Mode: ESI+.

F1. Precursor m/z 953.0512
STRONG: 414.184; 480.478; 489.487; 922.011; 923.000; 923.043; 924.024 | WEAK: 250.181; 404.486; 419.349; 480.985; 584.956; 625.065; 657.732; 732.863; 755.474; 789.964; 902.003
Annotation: Losses from the precursor: CH2O to 923.043, CH5N to 922.011. No formula scored well. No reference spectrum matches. RT 2.5 min.

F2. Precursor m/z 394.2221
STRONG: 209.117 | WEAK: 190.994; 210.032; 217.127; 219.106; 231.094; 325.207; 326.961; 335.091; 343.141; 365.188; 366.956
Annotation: Ion formula probably C21H32NO6+. (p = 0.82). RT 4.3 min.
Fragment ions: 209.117 = C12H17O3+

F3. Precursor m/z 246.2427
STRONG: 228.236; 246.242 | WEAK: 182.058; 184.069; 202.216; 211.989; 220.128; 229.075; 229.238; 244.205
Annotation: Ion formula probably C14H32NO2+. RT 4.5 min.

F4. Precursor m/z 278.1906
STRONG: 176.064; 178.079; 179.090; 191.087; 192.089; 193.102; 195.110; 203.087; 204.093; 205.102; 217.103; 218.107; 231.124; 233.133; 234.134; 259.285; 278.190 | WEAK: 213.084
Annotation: The ion is C20H24N+. This scan alone may not settle the call. RT 4.6 min.

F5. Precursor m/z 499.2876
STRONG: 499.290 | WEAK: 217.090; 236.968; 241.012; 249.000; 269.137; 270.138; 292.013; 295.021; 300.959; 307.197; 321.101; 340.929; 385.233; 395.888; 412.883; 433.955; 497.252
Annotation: Ion formula probably C24H44NaO9+. Another ion of the same compound would help confirm this. RT 4.8 min.

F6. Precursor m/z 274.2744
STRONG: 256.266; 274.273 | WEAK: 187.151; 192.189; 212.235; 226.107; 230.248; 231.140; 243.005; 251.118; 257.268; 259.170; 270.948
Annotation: The ion is C16H36NO2+. This scan alone may not settle the call. RT 5.3 min.

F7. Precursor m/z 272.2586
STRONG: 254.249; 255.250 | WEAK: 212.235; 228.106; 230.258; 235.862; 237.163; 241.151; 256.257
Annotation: The ion is C16H34NO2+. This scan alone may not settle the call. Much of the strong signal is not assigned to this ion. RT 5.4 min.

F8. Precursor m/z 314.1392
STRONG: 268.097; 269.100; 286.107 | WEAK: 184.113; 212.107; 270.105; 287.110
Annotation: Likely Coumarin 314, CCOC(=O)c1cc2cc3c4c(c2oc1=O)CCCN4CCC3 (C18H19NO4, [M+H]+). Class: Coumarins and derivatives. (p = 0.82). RT 5.6 min.
Fragment ions: 286.107 = C16H16NO4+ (loss of C2H4); 268.097 = C16H14NO3+ (loss of C2H6O); 212.107 = C14H14NO+; 184.113 = C13H14N+
Ranked candidates for C18H19NO4 [M+H]+: Coumarin 314, CCOC(=O)c1cc2cc3c4c(c2oc1=O)CCCN4CCC3 (0.82); not listed (0.18)

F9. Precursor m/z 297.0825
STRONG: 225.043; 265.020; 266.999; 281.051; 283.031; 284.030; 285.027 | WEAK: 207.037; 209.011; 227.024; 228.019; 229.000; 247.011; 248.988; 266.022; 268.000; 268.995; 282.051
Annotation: Likely siloxane background ion. This scan alone may not settle the call. (p = 0.93). RT 6.2 min.

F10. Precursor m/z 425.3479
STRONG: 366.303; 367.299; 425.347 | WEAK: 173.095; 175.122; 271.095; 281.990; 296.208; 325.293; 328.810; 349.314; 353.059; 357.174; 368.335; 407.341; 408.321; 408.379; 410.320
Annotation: The ion is C23H45N4O3+. This scan alone may not settle the call. RT 6.3 min.

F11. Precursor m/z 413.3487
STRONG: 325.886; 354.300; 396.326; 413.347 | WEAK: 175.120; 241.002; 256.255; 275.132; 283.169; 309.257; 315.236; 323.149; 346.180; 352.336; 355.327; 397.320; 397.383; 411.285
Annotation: Ion formula probably C22H45N4O3+. This scan alone may not settle the call. RT 6.4 min.

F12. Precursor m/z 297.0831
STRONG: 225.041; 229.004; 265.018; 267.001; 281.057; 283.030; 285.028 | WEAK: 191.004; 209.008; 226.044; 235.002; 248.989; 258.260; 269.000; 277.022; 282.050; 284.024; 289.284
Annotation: Likely siloxane background ion. This scan alone may not settle the call. (p = 0.93). RT 7.0 min.

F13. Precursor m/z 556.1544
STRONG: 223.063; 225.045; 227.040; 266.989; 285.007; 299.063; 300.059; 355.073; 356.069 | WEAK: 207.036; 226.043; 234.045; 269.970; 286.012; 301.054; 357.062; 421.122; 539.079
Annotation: Likely siloxane background ion. This scan alone may not settle the call. (p = 0.93). RT 7.5 min.

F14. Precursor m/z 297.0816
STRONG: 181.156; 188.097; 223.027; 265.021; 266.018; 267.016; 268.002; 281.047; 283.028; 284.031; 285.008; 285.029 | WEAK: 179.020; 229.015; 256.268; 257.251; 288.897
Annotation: Likely siloxane background ion. This scan alone may not settle the call. (p = 0.93). RT 7.8 min.

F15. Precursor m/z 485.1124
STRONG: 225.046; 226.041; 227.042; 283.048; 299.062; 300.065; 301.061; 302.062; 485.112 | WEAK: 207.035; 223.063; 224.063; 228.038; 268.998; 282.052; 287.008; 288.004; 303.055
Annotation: Ion formula probably C23H21F3N2NaO3S+. Another ion of the same compound would help confirm this. (p = 0.69). RT 7.8 min.

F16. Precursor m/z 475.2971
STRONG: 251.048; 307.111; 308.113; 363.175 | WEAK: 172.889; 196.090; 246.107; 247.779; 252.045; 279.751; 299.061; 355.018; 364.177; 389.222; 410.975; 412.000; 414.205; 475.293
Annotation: Ion formula probably C28H44O4P+. This scan alone may not settle the call. RT 7.9 min.

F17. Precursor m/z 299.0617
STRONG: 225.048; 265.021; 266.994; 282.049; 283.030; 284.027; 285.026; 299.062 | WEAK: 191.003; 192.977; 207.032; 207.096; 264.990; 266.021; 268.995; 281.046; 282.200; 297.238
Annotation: Likely metal adduct ion. This scan alone may not settle the call. (p = 0.73). RT 8.0 min.

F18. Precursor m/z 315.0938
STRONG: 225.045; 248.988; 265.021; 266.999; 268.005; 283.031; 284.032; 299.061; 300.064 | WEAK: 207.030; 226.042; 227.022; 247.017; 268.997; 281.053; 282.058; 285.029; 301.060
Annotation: Likely siloxane background ion. (p = 0.95). RT 8.0 min.

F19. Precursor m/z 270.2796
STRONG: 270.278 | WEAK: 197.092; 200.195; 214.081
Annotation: Ion formula probably C17H36NO+. This scan alone may not settle the call. RT 8.1 min.

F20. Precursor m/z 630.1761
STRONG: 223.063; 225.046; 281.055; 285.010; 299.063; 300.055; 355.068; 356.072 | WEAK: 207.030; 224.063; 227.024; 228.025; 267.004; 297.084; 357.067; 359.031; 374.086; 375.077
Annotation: Likely siloxane background ion. This scan alone may not settle the call. (p = 0.93). RT 8.1 min.

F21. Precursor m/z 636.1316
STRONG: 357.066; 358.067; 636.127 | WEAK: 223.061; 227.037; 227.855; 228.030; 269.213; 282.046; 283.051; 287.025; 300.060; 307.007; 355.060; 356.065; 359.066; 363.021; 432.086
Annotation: Candidate ion formulas, none certain: C24H31NO17P+ (score 0.08, explains 87%). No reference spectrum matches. RT 8.2 min.

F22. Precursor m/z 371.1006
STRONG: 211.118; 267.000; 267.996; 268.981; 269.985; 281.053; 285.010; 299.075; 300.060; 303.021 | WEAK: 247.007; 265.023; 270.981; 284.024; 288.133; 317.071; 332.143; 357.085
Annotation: Likely siloxane background ion. This scan alone may not settle the call. (p = 0.93). RT 8.5 min.

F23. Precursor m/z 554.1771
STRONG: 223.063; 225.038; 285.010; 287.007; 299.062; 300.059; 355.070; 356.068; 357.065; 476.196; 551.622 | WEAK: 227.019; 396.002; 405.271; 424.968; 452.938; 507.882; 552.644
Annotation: Likely siloxane background ion. This scan alone may not settle the call. (p = 0.93). RT 8.6 min.

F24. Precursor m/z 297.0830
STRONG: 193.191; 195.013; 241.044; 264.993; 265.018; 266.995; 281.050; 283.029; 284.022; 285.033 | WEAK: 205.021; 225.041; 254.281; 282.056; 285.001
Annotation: Likely siloxane background ion. This scan alone may not settle the call. (p = 0.93). RT 8.7 min.

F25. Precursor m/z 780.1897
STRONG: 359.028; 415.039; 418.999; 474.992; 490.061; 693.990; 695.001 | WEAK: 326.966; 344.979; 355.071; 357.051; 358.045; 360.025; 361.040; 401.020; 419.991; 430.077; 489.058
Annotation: Likely siloxane background ion. This scan alone may not settle the call. (p = 0.93). RT 8.7 min.

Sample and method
Acquired on: maXis
Run type: blank
Method: C18 reversed phase, ESI, maXis Q-TOF
Title: NSF T septentrionalis Fungus Gardens Extracts 01
Repository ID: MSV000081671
